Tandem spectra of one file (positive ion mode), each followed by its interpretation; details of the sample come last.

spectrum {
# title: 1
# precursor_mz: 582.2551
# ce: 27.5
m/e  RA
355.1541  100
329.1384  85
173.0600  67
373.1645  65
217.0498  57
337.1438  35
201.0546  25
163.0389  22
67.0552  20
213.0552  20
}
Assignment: Tentative composition C28H40NO12+. Estimated probability 0.76.
Peak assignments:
  67.0552: C5H7+
  163.0389: C9H7O3+
  173.0600: C11H9O2+
  201.0546: C12H9O3+
  213.0552: C13H9O3+
  217.0498: C12H9O4+
  329.1384: C19H21O5+
  355.1541: C21H23O5+
  373.1645: C21H25O6+

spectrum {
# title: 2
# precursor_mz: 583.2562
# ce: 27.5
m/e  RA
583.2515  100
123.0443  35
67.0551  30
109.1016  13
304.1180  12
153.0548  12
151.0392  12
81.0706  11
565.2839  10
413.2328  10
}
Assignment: Low-mass fragments fit 153.0548 C8H9O3+, 123.0443 C7H7O2+, 109.1016 C8H13+.

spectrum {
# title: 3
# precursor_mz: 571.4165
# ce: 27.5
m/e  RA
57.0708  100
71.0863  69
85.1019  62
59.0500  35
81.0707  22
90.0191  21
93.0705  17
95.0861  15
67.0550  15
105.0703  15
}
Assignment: Low-mass fragments fit 105.0703 C8H9+, 95.0861 C7H11+, 93.0705 C7H9+, 85.1019 C6H13+.

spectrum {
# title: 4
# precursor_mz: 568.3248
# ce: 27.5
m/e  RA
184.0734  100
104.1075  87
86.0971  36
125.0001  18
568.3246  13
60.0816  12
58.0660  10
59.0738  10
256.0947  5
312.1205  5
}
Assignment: Tentatively the lipid PC 18:1;O2 (C26H50NO10P, [M+H]+). Estimated probability 0.66.
Peak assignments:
  58.0660: C3H8N+
  60.0816: C3H10N+
  86.0971: C5H12N+
  104.1075: C5H14NO+
  125.0001: C2H6O4P+
  184.0734: C5H15NO4P+
  256.0947: C8H19NO6P+
  312.1205: C11H23NO7P+
  568.3246: C26H51NO10P+ (precursor)

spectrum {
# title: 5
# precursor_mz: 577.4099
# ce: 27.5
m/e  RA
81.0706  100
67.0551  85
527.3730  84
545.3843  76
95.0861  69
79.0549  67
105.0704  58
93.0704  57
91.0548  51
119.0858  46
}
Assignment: Likely formula C34H56O7 ([M+H]+, ion C34H57O7+). Estimated probability 0.76.
Peak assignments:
  67.0551: C5H7+
  79.0549: C6H7+
  81.0706: C6H9+
  91.0548: C7H7+
  93.0704: C7H9+
  95.0861: C7H11+
  105.0704: C8H9+
  119.0858: C9H11+
  527.3730: C33H51O5+ (CH6O2 lost)
  545.3843: C33H53O6+ (CH4O lost)

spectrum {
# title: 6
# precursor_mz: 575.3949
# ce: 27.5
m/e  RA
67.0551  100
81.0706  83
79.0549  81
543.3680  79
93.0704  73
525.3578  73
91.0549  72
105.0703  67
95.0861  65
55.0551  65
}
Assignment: Likely formula C34H54O7 ([M+H]+, ion C34H55O7+). Estimated probability 0.76.
Peak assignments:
  55.0551: C4H7+
  67.0551: C5H7+
  79.0549: C6H7+
  81.0706: C6H9+
  91.0549: C7H7+
  93.0704: C7H9+
  95.0861: C7H11+
  105.0703: C8H9+
  525.3578: C33H49O5+ (CH6O2 lost)
  543.3680: C33H51O6+ (CH4O lost)

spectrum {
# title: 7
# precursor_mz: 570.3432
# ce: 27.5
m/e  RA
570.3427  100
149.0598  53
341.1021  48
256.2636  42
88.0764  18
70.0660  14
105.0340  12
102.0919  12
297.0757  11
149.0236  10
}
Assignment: Tentative formulas, best first: C33H48NO7+ (83% of fragment height). If C33H48NO7+: fragment formulas: 341.1021 C19H17O6+, 297.0757 C17H13O5+, 256.2636 C16H34NO+, 149.0598 C9H9O2+, 149.0236 C8H5O3+, 105.0340 C7H5O+, 102.0919 C5H12NO+, 88.0764 C4H10NO+, 70.0660 C4H8N+.

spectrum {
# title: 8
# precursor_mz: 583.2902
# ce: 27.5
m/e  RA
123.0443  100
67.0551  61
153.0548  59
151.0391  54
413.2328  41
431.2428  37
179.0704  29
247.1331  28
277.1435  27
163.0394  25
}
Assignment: Tentative composition C33H43O9+. Estimated probability 0.63.
Peak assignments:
  67.0551: C5H7+
  123.0443: C7H7O2+
  151.0391: C8H7O3+
  153.0548: C8H9O3+
  163.0394: C9H7O3+
  179.0704: C10H11O3+
  247.1331: C15H19O3+
  277.1435: C16H21O4+
  413.2328: C25H33O5+
  431.2428: C25H35O6+

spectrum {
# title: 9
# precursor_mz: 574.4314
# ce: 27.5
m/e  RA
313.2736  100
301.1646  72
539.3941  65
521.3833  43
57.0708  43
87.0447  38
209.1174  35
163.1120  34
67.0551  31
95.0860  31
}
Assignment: Tentative composition C31H60NO8+.
Peak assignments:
  57.0708: C4H9+
  67.0551: C5H7+
  87.0447: C4H7O2+
  95.0860: C7H11+
  163.1120: C11H15O+
  209.1174: C12H17O3+
  301.1646: C15H25O6+
  313.2736: C19H37O3+
  521.3833: C31H53O6+ (2 H2O + NH3 lost)
  539.3941: C31H55O7+ (H2O + NH3 lost)

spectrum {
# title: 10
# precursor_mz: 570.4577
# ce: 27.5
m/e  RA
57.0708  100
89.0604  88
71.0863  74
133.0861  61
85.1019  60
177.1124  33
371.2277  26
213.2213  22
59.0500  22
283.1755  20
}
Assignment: Tentatively CCCCCCCCCCCCCOCCOCCOCCOCCOCCOCCOCCOCCO or a related isomer (C29H60O9, [M+NH4]+). Likely class: Organooxygen compounds. Estimated probability 0.52.
Peak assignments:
  57.0708: C4H9+
  59.0500: C3H7O+
  71.0863: C5H11+
  85.1019: C6H13+
  89.0604: C4H9O2+
  133.0861: C6H13O3+
  177.1124: C8H17O4+
  213.2213: C14H29O+
  283.1755: C12H27O7+
  371.2277: C16H35O9+
Structure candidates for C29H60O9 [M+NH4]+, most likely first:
  CCCCCCCCCCCCCOCCOCCOCCOCCOCCOCCOCCOCCO (41%)
  CC(C)CCCCCCCCCCOCCOCCOCCOCCOCCOCCOCCOCCO (10%)
  something else (49%)

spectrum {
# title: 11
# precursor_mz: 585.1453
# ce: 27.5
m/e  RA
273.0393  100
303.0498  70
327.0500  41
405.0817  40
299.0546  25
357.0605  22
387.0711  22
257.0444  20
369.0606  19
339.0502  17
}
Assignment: Tentatively O=c1c2cc(O)c(OC3OC(CO)C(O)C(O)C3O)cc2oc2cc(O)c(C3OC(CO)C(O)C(O)C3O)c(O)c12 or a related isomer (C25H28O16, [M+H]+). Likely class: Benzopyrans. Estimated probability 0.52.
Peak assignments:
  257.0444: C14H9O5+
  273.0393: C14H9O6+
  299.0546: C16H11O6+
  303.0498: C15H11O7+
  327.0500: C17H11O7+
  357.0605: C18H13O8+
  387.0711: C19H15O9+
  405.0817: C19H17O10+
Structure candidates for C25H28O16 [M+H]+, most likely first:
  Neomangiferin, O=c1c2cc(OC3OC(CO)C(O)C(O)C3O)c(O)cc2oc2cc(O)c(C3OC(CO)C(O)C(O)C3O)c(O)c12 (14%)
  O=c1c2cc(O)c(OC3OC(CO)C(O)C(O)C3O)cc2oc2cc(O)c(C3OC(CO)C(O)C(O)C3O)c(O)c12 (6%)
  something else (80%)

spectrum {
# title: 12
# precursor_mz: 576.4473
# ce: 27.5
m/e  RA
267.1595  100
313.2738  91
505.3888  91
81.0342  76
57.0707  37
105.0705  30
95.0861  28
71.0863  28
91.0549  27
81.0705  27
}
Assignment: Tentative composition C31H62NO8+.
Peak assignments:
  57.0707: C4H9+
  71.0863: C5H11+
  81.0342: C5H5O+
  81.0705: C6H9+
  91.0549: C7H7+
  95.0861: C7H11+
  105.0705: C8H9+
  267.1595: C15H23O4+
  313.2738: C19H37O3+
  505.3888: C31H53O5+ (H9NO3 lost)

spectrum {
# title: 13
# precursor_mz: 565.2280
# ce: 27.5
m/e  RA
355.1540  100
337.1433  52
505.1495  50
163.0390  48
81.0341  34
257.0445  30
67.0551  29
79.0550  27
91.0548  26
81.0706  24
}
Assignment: Tentative composition C28H37O12+. Estimated probability 0.90.
Peak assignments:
  67.0551: C5H7+
  79.0550: C6H7+
  81.0341: C5H5O+
  81.0706: C6H9+
  91.0548: C7H7+
  163.0390: C9H7O3+
  257.0445: C14H9O5+
  337.1433: C21H21O4+
  355.1540: C21H23O5+

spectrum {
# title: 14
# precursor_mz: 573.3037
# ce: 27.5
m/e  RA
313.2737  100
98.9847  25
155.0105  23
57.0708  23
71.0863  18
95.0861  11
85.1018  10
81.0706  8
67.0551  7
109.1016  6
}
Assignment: Probably LPI 16:0, C25H49O12P, as [M+H]+. Estimated probability 0.79.
Peak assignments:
  57.0708: C4H9+
  67.0551: C5H7+
  71.0863: C5H11+
  81.0706: C6H9+
  85.1018: C6H13+
  95.0861: C7H11+
  98.9847: H4O4P+
  109.1016: C8H13+
  155.0105: C3H8O5P+
  313.2737: C19H37O3+

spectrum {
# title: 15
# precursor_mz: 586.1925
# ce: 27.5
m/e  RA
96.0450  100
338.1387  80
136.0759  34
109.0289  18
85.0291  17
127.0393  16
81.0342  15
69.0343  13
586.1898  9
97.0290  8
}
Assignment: Tentative formulas, best first: C29H32NO12+ (84% of fragment height). If C29H32NO12+: main product ions: 338.1387 C20H20NO4+, 136.0759 C8H10NO+, 127.0393 C6H7O3+, 109.0289 C6H5O2+, 97.0290 C5H5O2+, 96.0450 C5H6NO+, 85.0291 C4H5O2+, 81.0342 C5H5O+, 69.0343 C4H5O+.

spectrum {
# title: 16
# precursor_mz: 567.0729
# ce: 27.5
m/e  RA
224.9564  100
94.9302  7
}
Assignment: Likely inorganic or metal-containing ion. Estimated probability 0.65.

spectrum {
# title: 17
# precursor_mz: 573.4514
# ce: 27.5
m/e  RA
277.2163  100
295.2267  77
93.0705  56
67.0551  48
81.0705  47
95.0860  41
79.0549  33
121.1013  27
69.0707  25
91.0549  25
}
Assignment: Tentative formulas, best first: C36H61O5+ (73% of fragment height). If C36H61O5+: peaks explained: 295.2267 C18H31O3+, 277.2163 C18H29O2+, 121.1013 C9H13+, 95.0860 C7H11+, 93.0705 C7H9+, 91.0549 C7H7+, 81.0705 C6H9+, 79.0549 C6H7+, 69.0707 C5H9+, 67.0551 C5H7+.

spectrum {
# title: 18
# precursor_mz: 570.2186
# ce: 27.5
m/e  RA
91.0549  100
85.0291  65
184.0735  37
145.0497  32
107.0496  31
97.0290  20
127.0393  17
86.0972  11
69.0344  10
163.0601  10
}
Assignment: Tentative formulas, best first: C26H36NO13+ (73% of fragment height). If C26H36NO13+: fragments: 163.0601 C6H11O5+, 145.0497 C6H9O4+, 127.0393 C6H7O3+, 107.0496 C7H7O+, 97.0290 C5H5O2+, 91.0549 C7H7+, 85.0291 C4H5O2+, 69.0344 C4H5O+.

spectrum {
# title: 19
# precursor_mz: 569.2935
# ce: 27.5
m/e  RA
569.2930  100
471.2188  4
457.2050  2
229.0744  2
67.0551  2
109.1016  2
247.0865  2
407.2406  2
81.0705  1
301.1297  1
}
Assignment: Tentative composition C27H46NaO11+. Estimated probability 0.57.
Peak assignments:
  67.0551: C5H7+
  81.0705: C6H9+
  109.1016: C8H13+
  301.1297: C14H21O7+
  407.2406: C21H36NaO6+
  457.2050: C20H34NaO10+
  569.2930: C27H46NaO11+ (precursor)

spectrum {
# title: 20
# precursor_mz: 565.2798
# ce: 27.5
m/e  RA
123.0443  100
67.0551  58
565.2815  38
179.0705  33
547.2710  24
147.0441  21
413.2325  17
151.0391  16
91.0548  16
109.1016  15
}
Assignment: Tentative composition C33H41O8+. Estimated probability 0.78.
Peak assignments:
  67.0551: C5H7+
  91.0548: C7H7+
  109.1016: C8H13+
  123.0443: C7H7O2+
  147.0441: C9H7O2+
  151.0391: C8H7O3+
  179.0705: C10H11O3+
  413.2325: C25H33O5+
  547.2710: C33H39O7+ (H2O lost)
  565.2815: C33H41O8+ (precursor)

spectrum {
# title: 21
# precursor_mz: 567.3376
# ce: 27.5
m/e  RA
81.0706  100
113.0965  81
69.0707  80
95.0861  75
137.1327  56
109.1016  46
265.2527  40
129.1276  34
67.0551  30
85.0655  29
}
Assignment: Low-mass fragments fit 137.1327 C10H17+, 129.1276 C8H17O+, 113.0965 C7H13O+, 109.1016 C8H13+, 95.0861 C7H11+.

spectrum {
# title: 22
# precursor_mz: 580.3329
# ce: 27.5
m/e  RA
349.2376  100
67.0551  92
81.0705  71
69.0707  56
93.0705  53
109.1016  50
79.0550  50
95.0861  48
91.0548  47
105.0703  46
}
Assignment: Low-mass fragments fit 109.1016 C8H13+, 105.0703 C8H9+, 95.0861 C7H11+, 93.0705 C7H9+, 91.0548 C7H7+, 81.0705 C6H9+.

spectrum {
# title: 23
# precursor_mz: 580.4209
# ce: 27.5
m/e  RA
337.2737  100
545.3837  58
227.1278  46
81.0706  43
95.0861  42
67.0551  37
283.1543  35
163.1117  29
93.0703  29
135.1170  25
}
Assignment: Tentative composition C33H58NO7+.
Peak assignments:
  67.0551: C5H7+
  81.0706: C6H9+
  93.0703: C7H9+
  95.0861: C7H11+
  135.1170: C10H15+
  163.1117: C11H15O+
  227.1278: C12H19O4+
  283.1543: C15H23O5+
  337.2737: C21H37O3+
  545.3837: C33H53O6+ (H2O + NH3 lost)

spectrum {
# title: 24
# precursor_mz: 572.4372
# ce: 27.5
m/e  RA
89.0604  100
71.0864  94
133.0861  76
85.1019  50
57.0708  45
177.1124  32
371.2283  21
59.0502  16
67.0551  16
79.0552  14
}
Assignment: Tentatively CCCCCCCCCCOCCOCCOCCOCCOCCOCCOCCOCCOCCO or a related isomer (C28H58O10, [M+NH4]+). Likely class: Organooxygen compounds. Estimated probability 0.60.
Peak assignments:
  57.0708: C4H9+
  59.0502: C3H7O+
  67.0551: C5H7+
  71.0864: C5H11+
  79.0552: C6H7+
  85.1019: C6H13+
  89.0604: C4H9O2+
  133.0861: C6H13O3+
  177.1124: C8H17O4+
  371.2283: C16H35O9+
Structure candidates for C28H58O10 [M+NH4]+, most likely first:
  CCCCCCCCCCOCCOCCOCCOCCOCCOCCOCCOCCOCCO (60%)
  something else (40%)

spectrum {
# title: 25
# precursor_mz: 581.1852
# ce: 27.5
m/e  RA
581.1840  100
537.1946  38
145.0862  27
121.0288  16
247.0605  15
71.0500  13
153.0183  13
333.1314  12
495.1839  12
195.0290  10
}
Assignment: Low-mass fragments fit 145.0862 C7H13O3+.

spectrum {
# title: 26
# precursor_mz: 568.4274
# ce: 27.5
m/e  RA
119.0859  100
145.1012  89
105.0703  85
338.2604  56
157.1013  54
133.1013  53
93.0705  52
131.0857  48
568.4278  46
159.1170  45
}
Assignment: Low-mass fragments fit 159.1170 C12H15+, 157.1013 C12H13+, 145.1012 C11H13+, 133.1013 C10H13+, 131.0857 C10H11+, 119.0859 C9H11+, 105.0703 C8H9+, 93.0705 C7H9+. Tentative formulas, best first: C36H59NO2P+ (96% of fragment height).

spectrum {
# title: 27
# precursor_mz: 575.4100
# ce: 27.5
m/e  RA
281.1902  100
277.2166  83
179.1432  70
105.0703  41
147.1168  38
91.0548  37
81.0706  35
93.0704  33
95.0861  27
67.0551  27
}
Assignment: Tentative formulas, best first: C38H55O4+ (79% of fragment height). If C38H55O4+: main product ions: 281.1902 C20H25O+, 277.2166 C18H29O2+, 179.1432 C12H19O+, 147.1168 C11H15+, 105.0703 C8H9+, 95.0861 C7H11+, 93.0704 C7H9+, 91.0548 C7H7+, 81.0706 C6H9+, 67.0551 C5H7+.

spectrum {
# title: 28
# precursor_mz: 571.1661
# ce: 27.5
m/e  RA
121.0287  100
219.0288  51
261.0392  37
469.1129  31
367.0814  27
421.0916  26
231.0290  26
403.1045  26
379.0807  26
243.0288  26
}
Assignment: Tentatively O=C(c1ccc(O)cc1)c1c(O)c(C2OC(CO)C(O)C(O)C2O)c(O)c(C2OC(CO)C(O)C(O)C2O)c1O or a related isomer (C25H30O15, [M+H]+). Likely class: Organooxygen compounds. Estimated probability 0.52.
Peak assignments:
  121.0287: C7H5O2+
  219.0288: C11H7O5+
  231.0290: C12H7O5+
  243.0288: C13H7O5+
  261.0392: C13H9O6+
  421.0916: C23H17O8+
  469.1129: C24H21O10+
Structure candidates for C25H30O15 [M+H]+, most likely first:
  O=C(c1ccc(O)cc1)c1c(O)c(C2OC(CO)C(O)C(O)C2O)c(O)c(C2OC(CO)C(O)C(O)C2O)c1O (35%)
  Tenuiphenone B, O=C(c1cccc(O)c1)c1c(O)c(C2OC(CO)C(O)C(O)C2O)c(O)c(C2OC(CO)C(O)C(O)C2O)c1O (10%)
  something else (55%)

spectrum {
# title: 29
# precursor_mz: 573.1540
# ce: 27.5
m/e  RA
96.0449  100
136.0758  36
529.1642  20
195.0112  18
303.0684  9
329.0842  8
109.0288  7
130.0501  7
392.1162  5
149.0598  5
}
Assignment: Precursor loses CO2 to 529.1642. Tentative formulas, best first: C27H29N2O10S+ (97% of fragment height). The first would be C27H28N2O10S as [M+H]+. If C27H29N2O10S+: fragments: 529.1642 C26H29N2O8S+, 329.0842 C18H17O4S+, 195.0112 C9H7O3S+, 149.0598 C9H9O2+, 136.0758 C8H10NO+, 130.0501 C5H8NO3+, 109.0288 C6H5O2+, 96.0449 C5H6NO+.

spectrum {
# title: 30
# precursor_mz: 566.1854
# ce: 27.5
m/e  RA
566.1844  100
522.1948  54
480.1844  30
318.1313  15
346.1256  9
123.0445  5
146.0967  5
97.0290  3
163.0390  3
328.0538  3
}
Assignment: Low-mass fragments fit 146.0967 C10H12N+, 123.0445 C7H7O2+, 97.0290 C5H5O2+.

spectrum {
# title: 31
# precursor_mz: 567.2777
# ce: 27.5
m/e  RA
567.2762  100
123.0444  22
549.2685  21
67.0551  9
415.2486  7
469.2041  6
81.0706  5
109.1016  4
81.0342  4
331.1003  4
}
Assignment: Precursor loses H2O to 549.2685. Low-mass fragments fit 123.0444 C7H7O2+, 109.1016 C8H13+, 81.0706 C6H9+, 81.0342 C5H5O+.

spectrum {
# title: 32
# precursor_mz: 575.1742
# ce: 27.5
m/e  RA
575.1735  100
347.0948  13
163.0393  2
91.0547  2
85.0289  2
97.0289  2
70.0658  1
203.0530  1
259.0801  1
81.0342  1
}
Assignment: Low-mass fragments fit 97.0289 C5H5O2+, 91.0547 C7H7+, 85.0289 C4H5O2+, 81.0342 C5H5O+.

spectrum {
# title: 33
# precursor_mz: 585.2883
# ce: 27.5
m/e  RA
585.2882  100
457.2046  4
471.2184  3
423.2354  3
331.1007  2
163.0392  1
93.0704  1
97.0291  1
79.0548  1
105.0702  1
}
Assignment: Precursor loses C6H10O5 to 423.2354. Low-mass fragments fit 105.0702 C8H9+, 97.0291 C5H5O2+, 93.0704 C7H9+, 79.0548 C6H7+.

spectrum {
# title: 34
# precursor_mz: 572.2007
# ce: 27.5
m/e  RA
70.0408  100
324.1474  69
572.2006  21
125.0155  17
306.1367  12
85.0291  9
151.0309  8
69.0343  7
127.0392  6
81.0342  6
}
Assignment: Tentatively CC(C)(COC1OC(COC(=O)CC(=O)O)C(O)C(O)C1O)C(O)(CCc1ccc(Cl)cc1)Cn1cncn1 or a related isomer (C25H34ClN3O10, [M+H]+). Likely class: Benzene and substituted derivatives. Estimated probability 0.52.
Peak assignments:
  69.0343: C4H5O+
  81.0342: C5H5O+
  85.0291: C4H5O2+
  125.0155: C7H6Cl+
  127.0392: C6H7O3+
  151.0309: C9H8Cl+
  306.1367: C16H21ClN3O+
  324.1474: C16H23ClN3O2+
  572.2006: C25H35ClN3O10+ (precursor)
Structure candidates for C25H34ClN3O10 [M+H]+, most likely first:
  CC(C)(COC1OC(COC(=O)CC(=O)O)C(O)C(O)C1O)C(O)(CCc1ccc(Cl)cc1)Cn1cncn1 (40%)
  something else (60%)

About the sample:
Source given for the study: Coffea arabica
MS platform: Q Exactive
Dataset: Reference metabolome of Coffea arabica, several tissues, redundant spectra removed
